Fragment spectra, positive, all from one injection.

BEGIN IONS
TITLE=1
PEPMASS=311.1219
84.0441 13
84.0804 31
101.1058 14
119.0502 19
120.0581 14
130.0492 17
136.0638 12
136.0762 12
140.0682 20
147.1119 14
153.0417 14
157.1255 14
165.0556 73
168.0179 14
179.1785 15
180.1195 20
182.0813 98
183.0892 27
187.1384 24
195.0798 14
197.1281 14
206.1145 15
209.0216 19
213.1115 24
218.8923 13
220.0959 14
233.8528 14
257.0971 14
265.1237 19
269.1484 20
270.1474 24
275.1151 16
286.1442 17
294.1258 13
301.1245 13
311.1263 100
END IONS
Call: Losses from the precursor: C5H7NO3 to 182.0813. By mass alone: 101.1058 C5H13N2+, 84.0804 C5H10N+. Commonly read as 84.0804 (lysine or pipecolate immonium), though other structures fit. Eluted at 1.7 min.

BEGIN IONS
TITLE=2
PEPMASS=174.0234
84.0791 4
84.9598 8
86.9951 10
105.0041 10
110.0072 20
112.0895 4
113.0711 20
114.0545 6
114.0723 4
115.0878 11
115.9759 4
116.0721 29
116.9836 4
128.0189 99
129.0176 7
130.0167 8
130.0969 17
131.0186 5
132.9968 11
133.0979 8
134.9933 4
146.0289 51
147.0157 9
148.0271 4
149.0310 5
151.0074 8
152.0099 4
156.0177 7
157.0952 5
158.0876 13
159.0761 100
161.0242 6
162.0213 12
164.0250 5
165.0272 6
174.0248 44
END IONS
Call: Losses from the precursor: CO to 146.0289, CH2O2 to 128.0189, CH2O2 + H2O to 110.0072. Eluted at 0.3 min.

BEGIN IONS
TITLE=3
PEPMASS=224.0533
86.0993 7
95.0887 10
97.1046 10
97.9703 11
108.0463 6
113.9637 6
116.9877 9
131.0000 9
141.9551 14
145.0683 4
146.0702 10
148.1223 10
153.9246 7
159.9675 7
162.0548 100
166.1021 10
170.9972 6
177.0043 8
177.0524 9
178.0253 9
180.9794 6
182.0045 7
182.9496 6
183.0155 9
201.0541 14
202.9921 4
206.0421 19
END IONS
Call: Losses from the precursor: H2O to 206.0421. Best ion formula, uncertain: C10H10NO5+. This scan alone may not settle the call. Estimated probability 0.80. Eluted at 0.7 min.
Possible structures for C10H9NO5 [M+H]+ (probability): 0.07 2,3-dihydro-3,5-dihydroxy-2-oxo-3-indoleacetic acid, O=C(O)CC1(O)C(=O)Nc2ccc(O)cc21; 0.05 3,6,7-trihydroxy-4H-isoquinoline-3-carboxylic acid, O=C(O)C1(O)Cc2cc(O)c(O)cc2C=N1; 0.88 something else

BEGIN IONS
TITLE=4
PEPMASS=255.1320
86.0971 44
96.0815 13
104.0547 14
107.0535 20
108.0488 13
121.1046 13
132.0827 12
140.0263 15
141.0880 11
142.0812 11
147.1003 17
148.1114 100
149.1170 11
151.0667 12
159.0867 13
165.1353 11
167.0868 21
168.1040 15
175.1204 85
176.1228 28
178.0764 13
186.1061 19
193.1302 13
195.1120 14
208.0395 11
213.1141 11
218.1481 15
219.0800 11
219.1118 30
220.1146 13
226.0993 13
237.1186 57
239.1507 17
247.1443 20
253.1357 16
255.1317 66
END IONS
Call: Losses from the precursor: 2 H2O to 219.1118, C2H4O2 to 195.1120. Likely pyrraline, NC(CCCCn1c(C=O)ccc1CO)C(=O)O or a close isomer (C12H18N2O4, [M+H]+). Eluted at 1.9 min.

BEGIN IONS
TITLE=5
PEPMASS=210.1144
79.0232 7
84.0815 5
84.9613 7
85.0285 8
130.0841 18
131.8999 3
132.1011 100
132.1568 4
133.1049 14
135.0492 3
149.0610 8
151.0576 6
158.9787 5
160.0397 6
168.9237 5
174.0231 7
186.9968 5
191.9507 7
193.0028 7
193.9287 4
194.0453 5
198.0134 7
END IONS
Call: By mass alone: 85.0285 C4H5O2+, 84.0815 C5H10N+. Tentative formulas, best first: C8H20NO3S+ (43% of fragment height). Eluted at 0.6 min.

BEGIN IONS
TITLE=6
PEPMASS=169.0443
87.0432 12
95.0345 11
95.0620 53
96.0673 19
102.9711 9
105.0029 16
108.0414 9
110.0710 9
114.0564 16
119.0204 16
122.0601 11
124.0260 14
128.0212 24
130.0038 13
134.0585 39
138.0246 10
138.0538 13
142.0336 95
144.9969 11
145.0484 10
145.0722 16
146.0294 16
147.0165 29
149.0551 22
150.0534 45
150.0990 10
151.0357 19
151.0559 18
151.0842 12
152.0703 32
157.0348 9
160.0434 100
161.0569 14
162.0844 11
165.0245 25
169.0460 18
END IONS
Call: Losses from the precursor: HCN to 142.0336. By mass alone: 87.0432 C4H7O2+. Eluted at 0.3 min.

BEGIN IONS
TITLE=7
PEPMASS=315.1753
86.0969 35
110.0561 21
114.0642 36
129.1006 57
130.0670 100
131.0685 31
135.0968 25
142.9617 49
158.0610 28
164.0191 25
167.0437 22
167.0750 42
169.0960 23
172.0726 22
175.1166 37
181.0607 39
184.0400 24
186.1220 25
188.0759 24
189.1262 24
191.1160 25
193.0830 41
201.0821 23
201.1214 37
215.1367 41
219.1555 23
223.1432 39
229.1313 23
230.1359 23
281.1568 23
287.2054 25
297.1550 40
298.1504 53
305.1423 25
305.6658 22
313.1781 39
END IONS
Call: Losses from the precursor: NH3 to 298.1504. By mass alone: 86.0969 C5H12N+. Commonly read as 86.0969 (leucine or isoleucine immonium), though other structures fit. Eluted at 1.8 min.

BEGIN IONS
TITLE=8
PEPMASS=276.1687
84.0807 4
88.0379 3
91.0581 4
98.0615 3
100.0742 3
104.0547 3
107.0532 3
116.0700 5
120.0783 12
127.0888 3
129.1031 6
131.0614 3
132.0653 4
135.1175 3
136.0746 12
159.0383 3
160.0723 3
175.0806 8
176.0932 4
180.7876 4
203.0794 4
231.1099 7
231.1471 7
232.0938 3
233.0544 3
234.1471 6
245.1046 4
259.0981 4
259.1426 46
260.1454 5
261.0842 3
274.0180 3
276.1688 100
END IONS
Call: Losses from the precursor: NH3 to 259.1426, CH3NO to 231.1471, C2H7N to 231.1099. Ion formula C15H22N3O2+; adduct and structure open. Likely class: Carboxylic acids and derivatives. This scan alone may not settle the call. Estimated probability 0.93. Eluted at 1.9 min.
Possible structures for C15H21N3O2 [M+H]+ (probability): 0.18 3-(4-aminobutyl)-6-benzylpiperazine-2,5-dione, NCCCCC1NC(=O)C(Cc2ccccc2)NC1=O; 0.05 CC(C)C1(C)N=C(C(N)Cc2ccc(O)cc2)NC1=O; 0.77 something else

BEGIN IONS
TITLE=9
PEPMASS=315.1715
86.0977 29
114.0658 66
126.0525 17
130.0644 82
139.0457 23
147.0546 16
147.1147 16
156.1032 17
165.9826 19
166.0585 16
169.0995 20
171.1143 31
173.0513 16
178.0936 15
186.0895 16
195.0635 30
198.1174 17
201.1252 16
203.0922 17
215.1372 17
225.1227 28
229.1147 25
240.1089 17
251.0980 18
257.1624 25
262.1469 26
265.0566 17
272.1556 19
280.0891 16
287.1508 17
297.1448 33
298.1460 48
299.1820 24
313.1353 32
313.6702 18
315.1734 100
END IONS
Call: Losses from the precursor: NH3 to 298.1460. By mass alone: 86.0977 C5H12N+. Commonly read as 86.0977 (leucine or isoleucine immonium), though other structures fit. Tentative formulas, best first: C15H27N2O3S+ (67% of fragment height). Eluted at 1.8 min.

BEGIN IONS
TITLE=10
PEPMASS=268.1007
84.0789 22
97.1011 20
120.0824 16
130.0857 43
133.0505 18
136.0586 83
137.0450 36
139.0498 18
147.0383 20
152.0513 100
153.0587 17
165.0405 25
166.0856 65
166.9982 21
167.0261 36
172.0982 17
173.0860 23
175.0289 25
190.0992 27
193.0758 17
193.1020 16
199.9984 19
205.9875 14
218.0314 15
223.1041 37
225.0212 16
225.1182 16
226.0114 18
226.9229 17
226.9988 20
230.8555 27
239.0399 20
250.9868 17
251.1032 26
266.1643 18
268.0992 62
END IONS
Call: Losses from the precursor: C5H8O4 to 136.0586. Ion formula C10H14N5O4+; adduct and structure open. This scan alone may not settle the call. Eluted at 0.9 min.

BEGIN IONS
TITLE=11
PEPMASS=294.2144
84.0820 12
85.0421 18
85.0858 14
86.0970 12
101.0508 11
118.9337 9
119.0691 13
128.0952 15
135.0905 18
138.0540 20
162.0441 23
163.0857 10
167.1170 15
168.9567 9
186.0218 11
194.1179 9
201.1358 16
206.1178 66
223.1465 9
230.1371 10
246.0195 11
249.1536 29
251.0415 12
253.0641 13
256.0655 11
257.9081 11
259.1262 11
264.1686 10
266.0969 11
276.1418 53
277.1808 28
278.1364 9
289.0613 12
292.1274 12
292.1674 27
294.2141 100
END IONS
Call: Best ion formula, uncertain: C16H28N3O2+. This scan alone may not settle the call. Eluted at 0.8 min.

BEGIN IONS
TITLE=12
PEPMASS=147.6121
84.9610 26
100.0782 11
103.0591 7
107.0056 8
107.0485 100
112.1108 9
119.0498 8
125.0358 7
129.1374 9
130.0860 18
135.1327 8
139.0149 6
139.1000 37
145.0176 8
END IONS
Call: Not annotated. Eluted at 1.0 min.

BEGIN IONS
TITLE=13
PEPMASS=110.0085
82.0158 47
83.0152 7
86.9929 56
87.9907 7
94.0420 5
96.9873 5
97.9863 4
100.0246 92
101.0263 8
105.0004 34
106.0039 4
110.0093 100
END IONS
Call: Reads as magnesium adduct ion (MgC3H4NO2+). This scan alone may not settle the call. Estimated probability 0.94. Eluted at 0.3 min.

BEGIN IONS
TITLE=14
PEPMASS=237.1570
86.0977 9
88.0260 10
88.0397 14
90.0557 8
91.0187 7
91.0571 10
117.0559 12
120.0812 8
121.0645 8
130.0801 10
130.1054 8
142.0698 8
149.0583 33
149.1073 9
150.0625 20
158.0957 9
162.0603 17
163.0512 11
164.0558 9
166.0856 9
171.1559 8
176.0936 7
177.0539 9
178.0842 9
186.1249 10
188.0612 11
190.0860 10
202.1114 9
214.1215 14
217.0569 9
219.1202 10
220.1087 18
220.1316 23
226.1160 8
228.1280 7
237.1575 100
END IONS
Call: Losses from the precursor: NH3 to 220.1316, C3H9N to 178.0842. Ion formula C13H21N2O2+; adduct and structure open. This scan alone may not settle the call. Eluted at 1.8 min.

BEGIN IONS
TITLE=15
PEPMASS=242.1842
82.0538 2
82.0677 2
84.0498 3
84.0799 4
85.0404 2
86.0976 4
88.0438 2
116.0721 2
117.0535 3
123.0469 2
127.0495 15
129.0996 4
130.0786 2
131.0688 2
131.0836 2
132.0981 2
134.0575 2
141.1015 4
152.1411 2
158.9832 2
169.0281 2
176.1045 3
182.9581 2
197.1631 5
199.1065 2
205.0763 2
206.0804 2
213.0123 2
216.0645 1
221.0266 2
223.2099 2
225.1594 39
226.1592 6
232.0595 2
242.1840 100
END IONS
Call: Losses from the precursor: NH3 to 225.1594, CH3NO to 197.1631. Best ion formula, uncertain: C12H24N3O2+. This scan alone may not settle the call. Estimated probability 0.90. Eluted at 1.7 min.
Possible structures for C12H25N3O3 [M+H-H2O]+ (probability): 0.17 H-Lys-Leu-OH, CC(C)CC(NC(=O)C(N)CCCCN)C(=O)O; 0.83 something else

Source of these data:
Source: Mus musculus
Mass spectrometer: maXis
Time: 6 months
Antibiotics: none
Strain: C57Bl/6
Extract: ethanol-water (9:1)
Treatment: normal chow diet
Material: feces
Method: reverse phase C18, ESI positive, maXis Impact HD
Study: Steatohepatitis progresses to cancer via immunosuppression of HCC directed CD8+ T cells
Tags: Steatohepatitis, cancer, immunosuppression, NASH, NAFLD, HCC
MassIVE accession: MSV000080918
